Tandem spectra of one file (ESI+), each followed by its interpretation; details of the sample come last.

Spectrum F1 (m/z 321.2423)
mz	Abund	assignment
71.0856	38	C5H11+
81.0699	25
95.0856	39	C7H11+
99.0806	29	C6H11O+
107.0856	22
121.1012	24
123.0805	61	C8H11O+
163.1119	22
179.1431	696	C12H19O+
180.1466	52
265.1801	54	C16H25O3+
279.1775	32
303.2321	45	C20H31O2+
321.2423	999	C20H33O3+ (precursor)
Which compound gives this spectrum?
A weak lead: FA 20:4;O, C20H32O3, [M+H]+. RT 9.9 min.

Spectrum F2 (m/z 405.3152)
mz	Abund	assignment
57.0702	141	C4H9+
69.0700	734	C5H9+
81.0699	144	C6H9+
83.0855	214	C6H11+
97.0649	119	C6H9O+
111.0805	485	C7H11O+
157.1011	160	C12H13+
209.1327	115	C16H17+
221.1324	112	C17H17+
247.1481	455	C19H19+
249.1639	174	C19H21+
280.1819	126	C20H24O+•
373.2890	112	C28H37+
405.3158	999	C29H41O+ (precursor)
Best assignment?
Best ion formula, uncertain: C29H41O+. This ion alone may not settle the call. RT 9.9 min.

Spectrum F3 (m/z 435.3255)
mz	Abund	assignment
57.0714	50
69.0714	287
81.0715	60
83.0871	90
250.1710	45
251.1794	98	C19H23+
267.1750	50	C19H23O+
268.1821	310	C19H24O+•
269.1867	114
375.3048	152	C28H39+
393.3152	999	C28H41O+
394.3187	307
394.3522	67
435.3249	194	C30H43O2+ (precursor)
Which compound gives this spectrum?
Best ion formula, uncertain: C30H43O2+. RT 9.9 min.

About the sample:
Sample origin: Alternaria
Mass spectrometer: Q Exactive
Preparation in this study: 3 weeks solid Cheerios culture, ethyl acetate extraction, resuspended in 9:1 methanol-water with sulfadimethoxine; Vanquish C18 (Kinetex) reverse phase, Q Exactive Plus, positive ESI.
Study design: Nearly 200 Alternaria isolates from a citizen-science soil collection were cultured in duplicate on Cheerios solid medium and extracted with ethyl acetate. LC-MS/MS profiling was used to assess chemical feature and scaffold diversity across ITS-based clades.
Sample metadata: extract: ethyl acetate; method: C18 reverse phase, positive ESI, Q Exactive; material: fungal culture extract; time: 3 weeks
Dataset: Chemical and Genetic Fungal Diversity
